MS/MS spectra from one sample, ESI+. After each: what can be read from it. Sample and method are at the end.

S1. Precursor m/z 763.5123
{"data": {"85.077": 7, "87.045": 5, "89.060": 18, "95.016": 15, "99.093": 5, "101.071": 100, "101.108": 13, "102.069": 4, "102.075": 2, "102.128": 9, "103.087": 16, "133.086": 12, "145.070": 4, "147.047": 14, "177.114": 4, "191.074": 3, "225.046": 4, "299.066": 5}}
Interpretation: Low-mass fragments fit 103.087 C4H11N2O+, 102.128 C6H16N+, 101.108 C5H13N2+, 101.071 C4H9N2O+, 89.060 C4H9O2+. Commonly read as 89.060 (polyethylene glycol unit), though other structures fit. Elutes at 367 s.

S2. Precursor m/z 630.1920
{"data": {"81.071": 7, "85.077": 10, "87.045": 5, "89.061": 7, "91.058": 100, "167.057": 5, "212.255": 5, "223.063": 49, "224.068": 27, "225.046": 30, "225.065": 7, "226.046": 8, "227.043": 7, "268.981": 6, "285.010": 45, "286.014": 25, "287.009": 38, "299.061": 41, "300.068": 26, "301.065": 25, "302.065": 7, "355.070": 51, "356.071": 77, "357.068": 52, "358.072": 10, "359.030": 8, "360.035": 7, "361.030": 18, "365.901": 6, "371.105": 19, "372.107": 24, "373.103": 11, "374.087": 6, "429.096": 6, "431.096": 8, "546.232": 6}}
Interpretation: Low-mass fragments fit 89.061 C4H9O2+, 81.071 C6H9+. Elutes at 356 s.

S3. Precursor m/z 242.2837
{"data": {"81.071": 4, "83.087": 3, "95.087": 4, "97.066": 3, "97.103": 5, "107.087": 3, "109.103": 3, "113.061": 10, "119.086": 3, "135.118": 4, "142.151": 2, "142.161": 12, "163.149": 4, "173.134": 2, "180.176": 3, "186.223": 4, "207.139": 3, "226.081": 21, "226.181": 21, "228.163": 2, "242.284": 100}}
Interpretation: Best ion formula, uncertain: C16H36N+. Elutes at 263 s.

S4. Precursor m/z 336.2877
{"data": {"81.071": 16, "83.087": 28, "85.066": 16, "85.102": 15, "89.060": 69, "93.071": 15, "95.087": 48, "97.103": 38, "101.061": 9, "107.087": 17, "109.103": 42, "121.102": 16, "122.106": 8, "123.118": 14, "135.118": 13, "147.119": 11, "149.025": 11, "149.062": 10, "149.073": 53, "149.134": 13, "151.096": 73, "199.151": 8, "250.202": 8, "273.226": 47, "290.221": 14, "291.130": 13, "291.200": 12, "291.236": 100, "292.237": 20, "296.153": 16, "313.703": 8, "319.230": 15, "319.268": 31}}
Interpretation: Low-mass fragments fit 135.118 C10H15+, 123.118 C9H15+, 121.102 C9H13+, 107.087 C8H11+, 93.071 C7H9+, 89.060 C4H9O2+, 85.066 C5H9O+. Commonly read as 89.060 (polyethylene glycol unit), though other structures fit. Elutes at 330 s.

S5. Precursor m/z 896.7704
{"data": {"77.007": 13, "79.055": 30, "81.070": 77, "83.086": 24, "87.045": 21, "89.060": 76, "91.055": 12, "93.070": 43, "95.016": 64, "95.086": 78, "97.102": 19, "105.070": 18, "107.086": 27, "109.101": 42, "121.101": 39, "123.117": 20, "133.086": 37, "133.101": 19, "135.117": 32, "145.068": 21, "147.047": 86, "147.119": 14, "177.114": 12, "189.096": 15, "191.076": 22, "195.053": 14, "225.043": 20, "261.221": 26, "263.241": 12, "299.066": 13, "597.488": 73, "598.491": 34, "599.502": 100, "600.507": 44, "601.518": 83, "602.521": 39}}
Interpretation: The ion is C57H102NO6+. Class: Glycerolipids. (p = 0.99). Elutes at 351 s.
Peak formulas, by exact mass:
- 79.055: C6H7+
- 81.070: C6H9+
- 83.086: C6H11+
- 87.045: C4H7O2+
- 91.055: C7H7+
- 93.070: C7H9+
- 95.086: C7H11+
- 97.102: C7H13+
- 105.070: C8H9+
- 107.086: C8H11+
- 109.101: C8H13+
- 121.101: C9H13+
- 123.117: C9H15+
- 133.101: C10H13+
- 135.117: C10H15+
- 195.053: C9H9NO4+•
- 225.043: C13H7NO3+•
- 261.221: C18H29O+
- 597.488: C39H65O4+
- 601.518: C39H69O4+

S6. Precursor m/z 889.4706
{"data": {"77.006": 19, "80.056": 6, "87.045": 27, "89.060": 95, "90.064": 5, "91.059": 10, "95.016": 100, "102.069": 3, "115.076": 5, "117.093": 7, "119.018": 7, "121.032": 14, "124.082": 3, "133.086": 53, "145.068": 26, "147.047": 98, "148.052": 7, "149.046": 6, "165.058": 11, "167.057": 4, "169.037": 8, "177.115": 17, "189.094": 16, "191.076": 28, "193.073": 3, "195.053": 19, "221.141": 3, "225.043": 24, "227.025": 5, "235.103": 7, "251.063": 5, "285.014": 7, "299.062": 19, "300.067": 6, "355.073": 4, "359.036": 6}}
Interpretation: Low-mass fragments fit 149.046 C6H5N4O+, 115.076 C6H11O2+, 89.060 C4H9O2+. Commonly read as 89.060 (polyethylene glycol unit), though other structures fit. Elutes at 347 s.

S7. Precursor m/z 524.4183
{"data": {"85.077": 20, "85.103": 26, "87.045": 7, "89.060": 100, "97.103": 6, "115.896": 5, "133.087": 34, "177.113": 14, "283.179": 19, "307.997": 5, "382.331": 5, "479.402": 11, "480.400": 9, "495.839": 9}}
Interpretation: Low-mass fragments fit 133.087 C6H13O3+, 89.060 C4H9O2+. Commonly read as 133.087 (polyethylene glycol unit), 89.060 (polyethylene glycol unit), though other structures fit. Elutes at 354 s.

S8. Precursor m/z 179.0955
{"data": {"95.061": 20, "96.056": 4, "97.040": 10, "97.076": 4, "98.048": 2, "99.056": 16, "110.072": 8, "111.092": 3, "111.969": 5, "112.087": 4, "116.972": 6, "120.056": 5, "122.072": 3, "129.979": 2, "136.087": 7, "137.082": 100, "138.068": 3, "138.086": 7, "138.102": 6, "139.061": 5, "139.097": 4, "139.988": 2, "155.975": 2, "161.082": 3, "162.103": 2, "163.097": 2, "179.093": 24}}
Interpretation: C8H11N4O+; most likely C8H10N4O as [M+H]+. No structure assigned. (p = 0.88). Elutes at 356 s.
Peak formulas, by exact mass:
- 95.061: C5H7N2+ loss of C3H4N2O
- 96.056: C4H6N3+ loss of C4H5NO
- 97.040: C4H5N2O+ loss of C4H6N2
- 99.056: C4H7N2O+ loss of C4H4N2
- 110.072: C5H8N3+ loss of C3H3NO
- 120.056: C6H6N3+ loss of C2H5NO
- 136.087: C7H10N3+ loss of HNCO
- 137.082: C6H9N4+ loss of C2H2O
- 139.061: C5H7N4O+ loss of C3H4
- 179.093: precursor

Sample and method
Listed for the study as a whole: Homo sapiens, environmental samples
Acquired on: Orbitrap (Q-Exactive)
Study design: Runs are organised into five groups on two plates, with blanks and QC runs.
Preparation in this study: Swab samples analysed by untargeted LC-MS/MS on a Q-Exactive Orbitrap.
Material: swab
MassIVE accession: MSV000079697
